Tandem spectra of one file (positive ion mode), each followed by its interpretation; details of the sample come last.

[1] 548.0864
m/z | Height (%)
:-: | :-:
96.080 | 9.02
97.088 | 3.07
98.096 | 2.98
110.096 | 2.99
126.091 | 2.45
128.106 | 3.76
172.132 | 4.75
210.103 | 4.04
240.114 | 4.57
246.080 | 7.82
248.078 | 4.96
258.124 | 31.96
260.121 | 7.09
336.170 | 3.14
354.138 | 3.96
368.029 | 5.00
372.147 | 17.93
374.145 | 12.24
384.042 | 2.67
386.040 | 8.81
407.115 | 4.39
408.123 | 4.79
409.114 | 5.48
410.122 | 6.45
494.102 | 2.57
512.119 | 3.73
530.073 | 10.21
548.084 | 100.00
Mass differences fit H2O to 530.073. By mass alone: 128.106 C7H14NO+, 126.091 C7H12NO+, 110.096 C7H12N+, 98.096 C6H12N+, 96.080 C6H10N+. Elutes at 469 s.

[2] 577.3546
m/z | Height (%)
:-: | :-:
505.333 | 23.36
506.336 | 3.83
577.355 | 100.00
[M+Na]+ of C27H54O11; best candidate, uncertain: CCCCCCCCOCCOCCOCCOCCOCCOCCOCCOCCOCCC(=O)O. Likely class: Carboxylic acids and derivatives. (p = 0.51). Elutes at 471 s.
Candidates for C27H54O11 [M+Na]+, with the chance of each: CCCCCCCCOCCOCCOCCOCCOCCOCCOCCOCCOCCC(=O)O 0.51; something else 0.49

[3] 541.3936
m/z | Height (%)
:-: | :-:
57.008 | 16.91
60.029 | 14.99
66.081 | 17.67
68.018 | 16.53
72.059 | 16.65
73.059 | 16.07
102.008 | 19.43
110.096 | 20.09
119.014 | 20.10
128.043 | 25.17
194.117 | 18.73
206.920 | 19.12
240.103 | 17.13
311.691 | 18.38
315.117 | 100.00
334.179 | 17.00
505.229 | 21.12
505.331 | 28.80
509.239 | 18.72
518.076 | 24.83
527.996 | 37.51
Ion formula C27H57O10+; adduct and structure open. This scan alone may not settle the call. Elutes at 477 s.

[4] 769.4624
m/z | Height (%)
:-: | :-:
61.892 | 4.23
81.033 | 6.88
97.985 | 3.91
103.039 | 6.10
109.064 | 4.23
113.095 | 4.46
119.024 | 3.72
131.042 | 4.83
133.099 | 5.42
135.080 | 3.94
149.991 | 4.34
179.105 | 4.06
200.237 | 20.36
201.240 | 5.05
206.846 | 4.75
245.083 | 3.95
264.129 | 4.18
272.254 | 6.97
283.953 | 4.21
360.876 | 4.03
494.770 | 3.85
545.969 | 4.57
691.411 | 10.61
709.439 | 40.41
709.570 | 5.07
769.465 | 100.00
Mass differences fit C2H4O2 to 709.439, C6H6 to 691.411. By mass alone: 135.080 C9H11O+, 103.039 C4H7O3+. Elutes at 477 s.

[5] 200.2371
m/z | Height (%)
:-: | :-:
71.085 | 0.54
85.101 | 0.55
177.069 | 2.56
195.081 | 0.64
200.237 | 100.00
Ion formula probably C13H30N+. Elutes at 480 s.

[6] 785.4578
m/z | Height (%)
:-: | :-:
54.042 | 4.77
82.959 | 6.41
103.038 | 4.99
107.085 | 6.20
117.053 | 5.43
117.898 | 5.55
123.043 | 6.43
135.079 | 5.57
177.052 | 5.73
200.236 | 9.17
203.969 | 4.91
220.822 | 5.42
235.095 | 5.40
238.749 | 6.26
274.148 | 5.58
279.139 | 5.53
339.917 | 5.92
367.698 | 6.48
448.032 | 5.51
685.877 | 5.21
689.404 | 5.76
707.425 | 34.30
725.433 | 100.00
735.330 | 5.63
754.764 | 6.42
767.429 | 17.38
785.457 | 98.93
Mass differences fit C2H4O2 to 725.433. By mass alone: 107.085 C8H11+. Elutes at 481 s.

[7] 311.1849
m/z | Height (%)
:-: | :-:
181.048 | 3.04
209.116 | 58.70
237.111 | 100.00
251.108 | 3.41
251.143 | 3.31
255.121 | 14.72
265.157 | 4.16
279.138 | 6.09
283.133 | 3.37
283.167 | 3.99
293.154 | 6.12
Ion C17H27O5+, likely [M+H]+ of C17H26O5; structure open. (p = 0.80). Elutes at 484 s.
Fragment ions: m/z 209.116 C12H17O3+; m/z 237.111 C13H17O4+ loss of C4H10O; m/z 255.121 C13H19O5+ loss of C4H8

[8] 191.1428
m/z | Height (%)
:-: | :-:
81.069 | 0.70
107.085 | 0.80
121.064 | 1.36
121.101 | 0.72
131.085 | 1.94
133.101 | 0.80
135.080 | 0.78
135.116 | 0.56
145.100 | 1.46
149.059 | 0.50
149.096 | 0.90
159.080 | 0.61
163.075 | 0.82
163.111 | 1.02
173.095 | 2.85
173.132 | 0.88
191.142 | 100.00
Ion formula C13H19O+; adduct and structure open. (p = 0.99). Elutes at 485 s.
Fragment ions: m/z 81.069 C6H9+; m/z 107.085 C8H11+ loss of C5H8O; m/z 121.064 C8H9O+ loss of C5H10; m/z 121.101 C9H13+ loss of C4H6O; m/z 131.085 C10H11+ loss of C3H8O; m/z 133.101 C10H13+ loss of C3H6O; m/z 135.080 C9H11O+ loss of C4H8; m/z 135.116 C10H15+ loss of C3H4O; m/z 145.100 C11H13+ loss of C2H6O; m/z 149.096 C10H13O+ loss of C3H6; m/z 163.111 C11H15O+ loss of C2H4; m/z 173.132 C13H17+ loss of H2O; m/z 191.142 C13H19O+ precursor

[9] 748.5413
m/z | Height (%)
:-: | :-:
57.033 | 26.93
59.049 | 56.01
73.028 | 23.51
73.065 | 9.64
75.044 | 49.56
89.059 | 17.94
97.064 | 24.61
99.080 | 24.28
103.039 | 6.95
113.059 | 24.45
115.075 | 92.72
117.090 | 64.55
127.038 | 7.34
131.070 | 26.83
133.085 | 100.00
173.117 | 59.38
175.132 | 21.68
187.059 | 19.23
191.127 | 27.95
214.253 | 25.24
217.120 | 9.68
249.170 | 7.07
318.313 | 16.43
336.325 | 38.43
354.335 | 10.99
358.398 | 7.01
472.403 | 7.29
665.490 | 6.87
Ion formula probably C36H78NO14+. (p = 0.83). Elutes at 487 s.
Fragment ions: m/z 57.033 C3H5O+; m/z 59.049 C3H7O+; m/z 73.028 C3H5O2+; m/z 73.065 C4H9O+; m/z 75.044 C3H7O2+; m/z 89.059 C4H9O2+; m/z 97.064 C6H9O+; m/z 99.080 C6H11O+; m/z 103.039 C4H7O3+; m/z 113.059 C6H9O2+; m/z 115.075 C6H11O2+; m/z 117.090 C6H13O2+; m/z 127.038 C6H7O3+; m/z 131.070 C6H11O3+; m/z 133.085 C6H13O3+; m/z 173.117 C9H17O3+; m/z 175.132 C9H19O3+; m/z 187.059 C8H11O5+; m/z 191.127 C9H19O4+; m/z 214.253 C14H32N+; m/z 318.313 C22H40N+; m/z 336.325 C22H42NO+; m/z 354.335 C22H44NO2+

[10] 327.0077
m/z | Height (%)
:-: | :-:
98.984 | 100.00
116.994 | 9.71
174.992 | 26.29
Ion formula probably C9H19Cl3O4P+. Likely class: Organic phosphoric acids and derivatives. (p = 0.88). Elutes at 488 s.
Candidates for C9H18Cl3O4P [M+H]+, with the chance of each: Tris(1-chloro-2-propyl)phosphate, CC(CCl)OP(=O)(OC(C)CCl)OC(C)CCl 0.30; Tris(2-chloropropyl) phosphate, CC(Cl)COP(=O)(OCC(C)Cl)OCC(C)Cl 0.04; something else 0.66

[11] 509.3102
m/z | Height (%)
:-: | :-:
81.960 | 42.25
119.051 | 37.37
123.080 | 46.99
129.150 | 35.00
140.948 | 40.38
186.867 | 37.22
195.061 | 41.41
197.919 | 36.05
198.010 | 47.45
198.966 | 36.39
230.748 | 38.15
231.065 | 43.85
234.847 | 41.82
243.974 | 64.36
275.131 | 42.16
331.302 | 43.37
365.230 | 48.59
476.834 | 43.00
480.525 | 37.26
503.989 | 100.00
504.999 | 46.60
Ion formula probably C28H45O8+. This scan alone may not settle the call. Elutes at 491 s.

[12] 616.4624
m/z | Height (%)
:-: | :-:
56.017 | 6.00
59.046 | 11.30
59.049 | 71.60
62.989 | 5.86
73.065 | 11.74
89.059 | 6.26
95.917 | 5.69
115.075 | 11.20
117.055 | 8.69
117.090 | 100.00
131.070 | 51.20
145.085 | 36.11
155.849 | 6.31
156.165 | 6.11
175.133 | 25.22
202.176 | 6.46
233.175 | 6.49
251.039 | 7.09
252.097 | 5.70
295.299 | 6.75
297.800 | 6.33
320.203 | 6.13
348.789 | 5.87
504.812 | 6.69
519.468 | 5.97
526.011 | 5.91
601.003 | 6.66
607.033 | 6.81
Ion formula probably C30H66NO11+. (p = 0.60). Elutes at 496 s.
Fragment ions: m/z 59.049 C3H7O+; m/z 73.065 C4H9O+; m/z 89.059 C4H9O2+; m/z 115.075 C6H11O2+; m/z 117.055 C5H9O3+; m/z 117.090 C6H13O2+; m/z 131.070 C6H11O3+; m/z 145.085 C7H13O3+; m/z 175.133 C9H19O3+; m/z 295.299 C20H39O+
Candidates for C30H62O11 [M+NH4]+, with the chance of each: PPG (10), CC(O)COC(C)COC(C)COC(C)COC(C)COC(C)COC(C)COC(C)COC(C)COC(C)CO 0.14; CCCCCCCCCCOCCOCCOCCOCCOCCOCCOCCOCCOCCOCCO 0.04; something else 0.82

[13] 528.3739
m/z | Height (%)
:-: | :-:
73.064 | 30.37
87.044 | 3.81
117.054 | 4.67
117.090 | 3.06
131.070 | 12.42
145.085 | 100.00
Ion C25H54NO10+, likely [M+NH4]+ of C25H50O10; structure open. (p = 0.81). Elutes at 501 s.
Fragment ions: m/z 73.064 C4H9O+; m/z 117.054 C5H9O3+; m/z 131.070 C6H11O3+; m/z 145.085 C7H13O3+

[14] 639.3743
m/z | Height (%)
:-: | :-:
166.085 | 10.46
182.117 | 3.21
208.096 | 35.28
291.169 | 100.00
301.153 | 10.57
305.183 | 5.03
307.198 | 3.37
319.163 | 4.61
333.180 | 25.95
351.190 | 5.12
Candidate ion formulas, none certain: C35H51N4O7+ (91% of fragment height). Elutes at 503 s.

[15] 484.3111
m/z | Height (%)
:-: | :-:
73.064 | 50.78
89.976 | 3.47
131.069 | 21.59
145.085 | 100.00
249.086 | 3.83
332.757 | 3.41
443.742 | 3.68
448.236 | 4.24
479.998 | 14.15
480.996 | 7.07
Ion C22H46NO10+, likely [M+NH4]+ of C22H42O10; structure open. (p = 0.90). Elutes at 506 s.
Fragment ions: m/z 73.064 C4H9O+; m/z 131.069 C6H11O3+; m/z 145.085 C7H13O3+

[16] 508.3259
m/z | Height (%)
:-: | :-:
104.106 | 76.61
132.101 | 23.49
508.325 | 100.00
[M+H]+ of C28H45NO7; probably CCC=CCC=CCC=CCC=CCC=CCC(=O)OCC(O)COC(OCC[N+](C)(C)C)C(=O)[O-] or a near isomer. (p = 0.71). Elutes at 507 s.
Fragment ions: m/z 104.106 C5H14NO+; m/z 132.101 C6H14NO2+; m/z 508.325 C28H46NO7+ precursor
Candidates for C28H45NO7 [M+H]+, with the chance of each: CCC=CCC=CCC=CCC=CCC=CCC(=O)OCC(O)COC(OCC[N+](C)(C)C)C(=O)[O-] 0.71; something else 0.29

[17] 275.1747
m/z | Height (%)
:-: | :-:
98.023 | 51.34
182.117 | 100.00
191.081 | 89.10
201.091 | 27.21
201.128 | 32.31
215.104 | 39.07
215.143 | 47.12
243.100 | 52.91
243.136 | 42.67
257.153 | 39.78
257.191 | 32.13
Ion C16H23N2O2+, likely [M+H]+ of C16H22N2O2; structure open. This scan alone may not settle the call. (p = 0.75). Elutes at 510 s.
Fragment ions: m/z 98.023 C4H4NO2+; m/z 182.117 C10H16NO2+ loss of C6H7N; m/z 191.081 C10H11N2O2+ loss of C6H12; m/z 215.143 C15H19O+ loss of CH4N2O

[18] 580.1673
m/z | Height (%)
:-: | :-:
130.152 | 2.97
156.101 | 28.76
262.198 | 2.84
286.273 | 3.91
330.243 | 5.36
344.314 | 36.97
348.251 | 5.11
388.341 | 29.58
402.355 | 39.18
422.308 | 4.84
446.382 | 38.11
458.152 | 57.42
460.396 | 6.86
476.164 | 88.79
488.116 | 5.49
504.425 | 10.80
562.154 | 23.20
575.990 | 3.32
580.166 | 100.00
Mass differences fit H2O to 562.154. By mass alone: 156.101 C8H14NO2+. Elutes at 511 s.

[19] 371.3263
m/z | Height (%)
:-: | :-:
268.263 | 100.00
Ion formula C21H43N2O3+; adduct and structure open. This scan alone may not settle the call. (p = 0.97). Elutes at 512 s.
Fragment ions: m/z 268.263 C17H34NO+

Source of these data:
Source given for the study: environmental samples
Mass spectrometer: LTQ Orbitrap Elite
Study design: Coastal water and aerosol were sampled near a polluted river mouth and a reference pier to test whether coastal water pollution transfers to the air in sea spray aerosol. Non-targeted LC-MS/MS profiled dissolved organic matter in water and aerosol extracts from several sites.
Sample metadata: material: seawater or river water; latitude and longitude as deposited: 32.63 N, 117.14 W; setting: surf zone; method: LC-MS/MS positive mode, LTQ Orbitrap Elite; extract: PPL solid-phase extraction
Title: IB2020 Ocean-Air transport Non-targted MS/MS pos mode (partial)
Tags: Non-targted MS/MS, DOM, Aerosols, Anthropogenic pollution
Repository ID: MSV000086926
